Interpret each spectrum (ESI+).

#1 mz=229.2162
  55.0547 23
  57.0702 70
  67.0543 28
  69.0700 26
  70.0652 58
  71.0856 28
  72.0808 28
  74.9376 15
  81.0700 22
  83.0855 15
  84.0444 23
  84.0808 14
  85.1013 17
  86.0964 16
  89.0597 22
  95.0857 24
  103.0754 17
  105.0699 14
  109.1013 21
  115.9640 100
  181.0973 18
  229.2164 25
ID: Fragments with one fitting formula: 89.0597 C4H9O2+, 71.0856 C5H11+, 69.0700 C5H9+, 57.0702 C4H9+, 55.0547 C4H7+. Elutes at 0.1 min.

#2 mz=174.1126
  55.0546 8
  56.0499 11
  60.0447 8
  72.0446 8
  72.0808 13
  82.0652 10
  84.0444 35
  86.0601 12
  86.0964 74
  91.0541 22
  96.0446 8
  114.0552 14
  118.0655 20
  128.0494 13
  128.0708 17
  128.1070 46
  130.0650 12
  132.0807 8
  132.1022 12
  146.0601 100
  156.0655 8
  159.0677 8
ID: Mass differences fit C2H2O to 132.1022, CH2O2 to 128.1070, C2H6O to 128.0708. Assigned ions: 128.1070 C7H14NO+, 91.0541 C7H7+, 86.0964 C5H12N+, 84.0444 C4H6NO+. Ion C8H16NO3+, likely [M+H]+ of C8H15NO3; structure open. Likely class: Carboxylic acids and derivatives. Elutes at 0.1 min.
Structure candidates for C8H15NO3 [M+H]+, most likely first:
  N-acetyl-l-leucine, CC(=O)NC(CC(C)C)C(=O)O (36%)
  N-Acetyl-allo-isoleucine, CCC(C)C(NC(C)=O)C(=O)O (7%)
  N-acetyl-d-norleucine, CCCCC(NC(C)=O)C(=O)O (4%)
  other (53%)

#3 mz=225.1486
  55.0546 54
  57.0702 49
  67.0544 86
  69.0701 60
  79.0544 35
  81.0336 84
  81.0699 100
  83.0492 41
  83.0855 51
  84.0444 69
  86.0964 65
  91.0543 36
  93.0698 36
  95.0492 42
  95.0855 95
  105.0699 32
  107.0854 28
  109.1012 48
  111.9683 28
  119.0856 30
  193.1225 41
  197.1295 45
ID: Mass differences fit CH4O to 193.1225. Fragments with one fitting formula: 95.0855 C7H11+, 86.0964 C5H12N+, 81.0699 C6H9+, 81.0336 C5H5O+, 67.0544 C5H7+. Elutes at 0.1 min.

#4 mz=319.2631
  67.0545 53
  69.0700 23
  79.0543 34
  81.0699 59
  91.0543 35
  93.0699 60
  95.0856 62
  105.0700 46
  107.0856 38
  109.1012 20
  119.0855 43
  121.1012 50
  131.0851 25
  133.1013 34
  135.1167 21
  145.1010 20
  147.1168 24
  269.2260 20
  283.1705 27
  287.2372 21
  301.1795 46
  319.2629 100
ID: Mass differences fit CH4O to 287.2372. Peaks explained: 95.0856 C7H11+, 93.0699 C7H9+, 81.0699 C6H9+, 67.0545 C5H7+. Tentatively the lipid FA 20:3;O methyl ester (C21H36O3, [M+H-H2O]+). Elutes at 0.2 min.

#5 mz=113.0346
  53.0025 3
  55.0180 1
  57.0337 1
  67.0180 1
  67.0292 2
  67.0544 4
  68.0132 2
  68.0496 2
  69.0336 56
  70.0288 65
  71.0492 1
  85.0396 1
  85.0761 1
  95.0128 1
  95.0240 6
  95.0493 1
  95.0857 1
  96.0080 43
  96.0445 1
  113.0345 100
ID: Mass differences fit NH3 to 96.0080, HNCO to 70.0288. Fragments: 96.0080 C4H2NO2+, 95.0240 C4H3N2O+, 70.0288 C3H4NO+, 53.0025 C3HO+. [M+H]+ of C4H4N2O2; a weak lead is Uracil, O=c1cc[nH]c(=O)[nH]1 or something close to it. Likely class: Diazines. Elutes at 0.2 min.
Structure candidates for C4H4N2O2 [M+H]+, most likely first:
  Uracil, O=c1cc[nH]c(=O)[nH]1 (40%)
  other (60%)

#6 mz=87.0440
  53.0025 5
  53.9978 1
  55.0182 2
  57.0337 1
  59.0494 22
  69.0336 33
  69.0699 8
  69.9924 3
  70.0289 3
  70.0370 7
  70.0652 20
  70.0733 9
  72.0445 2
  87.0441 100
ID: Mass differences fit H2O to 69.0336, CO to 59.0494. Fragments with one fitting formula: 69.0336 C4H5O+, 59.0494 C3H7O+, 55.0182 C3H3O+. Elutes at 0.2 min.

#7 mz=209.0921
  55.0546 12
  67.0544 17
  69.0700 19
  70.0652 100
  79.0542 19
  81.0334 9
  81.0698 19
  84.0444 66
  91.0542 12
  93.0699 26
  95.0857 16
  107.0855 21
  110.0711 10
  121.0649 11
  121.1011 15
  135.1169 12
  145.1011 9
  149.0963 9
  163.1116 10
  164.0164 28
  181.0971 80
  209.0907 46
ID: Mass differences fit CO to 181.0971. Peaks explained: 181.0971 C9H13N2O2+, 70.0652 C4H8N+. Best ion formula, uncertain: C10H13N2O3+. Elutes at 0.2 min.
Structure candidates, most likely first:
  Cyclo(Pro-Glu), O=C(O)CCC1NC(=O)C2CCCN2C1=O as [M+H-H2O]+ (39%)
  1,7-diazatricyclo[7.3.0.03,7]dodecane-2,6,8-trione, O=C1C2CCC(=O)N2C(=O)C2CCCN12 as [M+H]+ (7%)
  PyroGlu-Pro, O=C1CCC(C(=O)N2CCCC2C(=O)O)N1 as [M+H-H2O]+ (4%)
  other (50%)

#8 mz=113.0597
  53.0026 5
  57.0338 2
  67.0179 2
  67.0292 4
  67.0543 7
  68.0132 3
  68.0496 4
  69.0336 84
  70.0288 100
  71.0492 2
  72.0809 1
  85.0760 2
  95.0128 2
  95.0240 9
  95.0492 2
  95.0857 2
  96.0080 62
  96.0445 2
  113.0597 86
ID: Main product ions: 69.0336 C4H5O+, 67.0543 C5H7+. Ion formula C6H9O2+; adduct and structure open. Elutes at 0.2 min.

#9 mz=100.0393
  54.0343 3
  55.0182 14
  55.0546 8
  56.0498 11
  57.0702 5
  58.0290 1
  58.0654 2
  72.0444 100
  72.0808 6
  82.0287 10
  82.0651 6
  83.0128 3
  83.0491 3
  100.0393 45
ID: Mass differences fit H2O to 82.0287, CO to 72.0444, CO2 to 56.0498, CH3NO to 55.0182. Fragments: 72.0444 C3H6NO+, 55.0182 C3H3O+. [M+H]+ of C4H5NO2; best candidate, uncertain: Succinimide, O=C1CCC(=O)N1. Elutes at 0.2 min.
Structure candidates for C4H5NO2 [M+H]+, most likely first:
  Succinimide, O=C1CCC(=O)N1 (56%)
  5-iminooxolan-2-one, N=C1CCC(=O)O1 (12%)
  other (32%)

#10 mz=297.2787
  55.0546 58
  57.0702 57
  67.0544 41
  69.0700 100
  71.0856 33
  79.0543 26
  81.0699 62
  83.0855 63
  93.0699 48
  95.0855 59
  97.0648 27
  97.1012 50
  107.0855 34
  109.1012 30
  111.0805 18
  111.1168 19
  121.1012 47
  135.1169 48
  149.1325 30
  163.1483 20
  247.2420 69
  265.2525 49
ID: Mass differences fit CH4O to 265.2525. Tentatively the lipid FA 18:1 methyl ester (C19H36O2, [M+H]+). Elutes at 0.2 min.

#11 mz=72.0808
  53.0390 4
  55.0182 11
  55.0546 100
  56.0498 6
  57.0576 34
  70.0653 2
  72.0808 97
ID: Mass differences fit NH3 to 55.0546. Fragments: 56.0498 C3H6N+, 55.0546 C4H7+. Ion C4H10N+, likely [M+H]+ of C4H9N; structure open. Elutes at 0.2 min.
Structure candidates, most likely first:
  Pyrrolidine, C1CCNC1 as [M+H]+ (24%)
  1-amino-2-methylpropan-2-ol, CC(C)(O)CN as [M+H-H2O]+ (5%)
  other (71%)

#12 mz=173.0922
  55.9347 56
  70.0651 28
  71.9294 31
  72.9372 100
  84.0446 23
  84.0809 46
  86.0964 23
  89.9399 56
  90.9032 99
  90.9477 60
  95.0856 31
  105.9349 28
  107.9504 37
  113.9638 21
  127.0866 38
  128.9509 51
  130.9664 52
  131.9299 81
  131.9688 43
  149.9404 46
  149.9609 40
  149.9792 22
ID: Mass differences fit CH2O2 to 127.0866. Ion formula C7H13N2O3+; adduct and structure open. This scan alone may not settle the call. Some main peaks are unassigned, so the spectrum may be mixed. Elutes at 0.2 min.

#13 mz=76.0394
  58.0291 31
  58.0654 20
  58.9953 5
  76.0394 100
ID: Mass differences fit H2O to 58.0291. Ion C2H6NO2+, likely [M+H]+ of C2H5NO2; structure open. Likely class: Carboxylic acids and derivatives. Elutes at 0.2 min.
Structure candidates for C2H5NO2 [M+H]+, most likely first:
  Glycine, NCC(=O)O (44%)
  2-hydroxyacetamide, NC(=O)CO (3%)
  other (53%)

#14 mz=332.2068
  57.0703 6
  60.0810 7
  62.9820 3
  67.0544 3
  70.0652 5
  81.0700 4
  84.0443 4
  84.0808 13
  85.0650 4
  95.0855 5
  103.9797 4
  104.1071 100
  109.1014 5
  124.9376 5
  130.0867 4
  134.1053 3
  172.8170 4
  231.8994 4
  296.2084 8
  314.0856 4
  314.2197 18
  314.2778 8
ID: Fragments with one fitting formula: 104.1071 C5H14NO+, 84.0808 C5H10N+, 60.0810 C3H10N+, 57.0703 C4H9+. Tentative formulas, best first: C16H30NO6+, score 0.35. Elutes at 0.2 min.

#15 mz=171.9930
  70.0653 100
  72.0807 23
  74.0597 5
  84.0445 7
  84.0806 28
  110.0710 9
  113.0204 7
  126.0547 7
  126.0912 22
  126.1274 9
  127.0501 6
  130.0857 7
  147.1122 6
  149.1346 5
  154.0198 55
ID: Likely iron adduct ion: FeC4H8N2O2+. This scan alone may not settle the call. Elutes at 0.2 min.

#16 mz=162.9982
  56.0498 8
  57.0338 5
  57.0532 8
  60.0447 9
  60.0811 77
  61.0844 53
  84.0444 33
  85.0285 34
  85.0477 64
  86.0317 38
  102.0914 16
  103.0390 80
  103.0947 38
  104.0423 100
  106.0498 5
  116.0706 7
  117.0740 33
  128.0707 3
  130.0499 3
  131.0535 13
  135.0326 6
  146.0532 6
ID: No annotation. Elutes at 0.2 min.

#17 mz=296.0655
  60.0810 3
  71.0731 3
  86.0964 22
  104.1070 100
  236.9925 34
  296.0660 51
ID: Mass differences fit C3H9N to 236.9925. [M+K]+ of C8H20NO6P, probably Glycero-3-phosphocholine, C[N+](C)(C)CCOP(=O)([O-])OCC(O)CO. Elutes at 0.3 min.
Structure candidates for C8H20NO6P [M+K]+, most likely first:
  Glycero-3-phosphocholine, C[N+](C)(C)CCOP(=O)([O-])OCC(O)CO (87%)
  other (13%)

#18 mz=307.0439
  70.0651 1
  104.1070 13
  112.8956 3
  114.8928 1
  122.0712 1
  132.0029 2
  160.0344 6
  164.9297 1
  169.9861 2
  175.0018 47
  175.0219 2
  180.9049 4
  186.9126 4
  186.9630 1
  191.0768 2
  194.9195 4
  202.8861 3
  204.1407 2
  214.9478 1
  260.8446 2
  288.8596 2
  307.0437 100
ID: Mass differences fit C5H8O4 to 175.0018. Fragments with one fitting formula: 104.1070 C5H14NO+. Elutes at 0.3 min.

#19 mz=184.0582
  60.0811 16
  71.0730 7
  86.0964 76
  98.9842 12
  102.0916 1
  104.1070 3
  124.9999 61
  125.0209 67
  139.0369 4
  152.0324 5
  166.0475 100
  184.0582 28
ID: Mass differences fit H2O to 166.0475. Fragment formulas: 166.0475 C6H9NNaO3+, 125.0209 C4H6NaO3+, 60.0811 C3H10N+. Best ion formula, uncertain: C6H11NNaO4+. Elutes at 0.3 min.
Structure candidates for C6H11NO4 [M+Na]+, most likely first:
  Glutamic acid gamma methyl ester, COC(=O)CCC(N)C(=O)O (34%)
  other (66%)

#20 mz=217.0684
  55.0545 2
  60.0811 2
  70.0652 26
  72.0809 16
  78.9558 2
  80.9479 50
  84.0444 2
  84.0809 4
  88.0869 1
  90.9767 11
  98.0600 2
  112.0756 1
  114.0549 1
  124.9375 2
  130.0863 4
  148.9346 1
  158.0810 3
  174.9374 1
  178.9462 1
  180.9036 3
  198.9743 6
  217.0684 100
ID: Fragments with one fitting formula: 70.0652 C4H8N+. Elutes at 0.3 min.

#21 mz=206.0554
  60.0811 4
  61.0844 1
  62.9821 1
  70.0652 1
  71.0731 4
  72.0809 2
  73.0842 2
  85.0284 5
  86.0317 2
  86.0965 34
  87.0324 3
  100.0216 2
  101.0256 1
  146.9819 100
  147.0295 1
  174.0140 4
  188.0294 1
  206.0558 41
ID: Mass differences fit C3H9N to 146.9819. Main product ions: 146.9819 C2H5NaO4P+, 86.0965 C5H12N+. [M+Na]+ of C5H14NO4P, probably Phosphocholine, C[N+](C)(C)CCOP(=O)([O-])O. Likely class: Organic phosphoric acids and derivatives. Elutes at 0.3 min.
Structure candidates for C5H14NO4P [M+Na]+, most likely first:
  Phosphocholine, C[N+](C)(C)CCOP(=O)([O-])O (90%)
  other (10%)

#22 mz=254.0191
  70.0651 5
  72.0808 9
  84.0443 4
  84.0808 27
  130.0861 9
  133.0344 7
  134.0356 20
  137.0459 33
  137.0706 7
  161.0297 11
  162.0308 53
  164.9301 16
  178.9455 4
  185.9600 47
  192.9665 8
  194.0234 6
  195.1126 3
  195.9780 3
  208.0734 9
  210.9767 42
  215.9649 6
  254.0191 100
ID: [M+K]+ of C5H14NO6P, probably glycerol-3-phosphoethanolamine, NCCOP(=O)(O)OCC(O)CO. Another ion of the same compound would help confirm this. Elutes at 0.3 min.

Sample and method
Organism or sample type: Mus musculus
MS platform: Q Exactive
This injection: treatment: Trypanosoma cruzi infection; health: Chagas disease; method: C8 reverse phase, positive mode, Q Exactive ddMS2; time: 12 days post infection; setting: ileum; material: small intestine tissue; distance from anus: 10 cm
Title: Mice GIMap Small-Intestine Positive
Repository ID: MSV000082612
